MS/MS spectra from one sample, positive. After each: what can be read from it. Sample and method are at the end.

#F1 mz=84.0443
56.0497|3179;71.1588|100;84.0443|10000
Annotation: Likely formula C4H5NO ([M+H]+, ion C4H6NO+). A better scan would help confirm this. RT = 171 s.
Peaks:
84.0443 precursor
56.0497 C3H6N+ loss of CO

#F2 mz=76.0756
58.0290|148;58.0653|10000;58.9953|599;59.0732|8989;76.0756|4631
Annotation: [M+H]+ of C3H9NO; best candidate, uncertain: Trimethylamine N-oxide, C[N+](C)(C)[O-]. Likely class: Organonitrogen compounds. RT = 169 s.
Peaks:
76.0756 precursor
58.0653 C3H8N+ loss of H2O
Possible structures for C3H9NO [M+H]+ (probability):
Trimethylamine N-oxide, C[N+](C)(C)[O-], p=0.54
not listed, p=0.46

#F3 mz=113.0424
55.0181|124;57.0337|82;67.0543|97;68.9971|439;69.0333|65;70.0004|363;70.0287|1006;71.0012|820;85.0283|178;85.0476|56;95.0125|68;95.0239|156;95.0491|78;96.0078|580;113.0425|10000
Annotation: Ion formula probably C5H6NO2+. The selected precursor is its M+1 isotope peak. RT = 173 s

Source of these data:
Sample origin: Homo sapiens
Sample: treatment: smokers; method: LC-MS/MS positive, data-dependent MS2 setting IE2; material: urine
Study: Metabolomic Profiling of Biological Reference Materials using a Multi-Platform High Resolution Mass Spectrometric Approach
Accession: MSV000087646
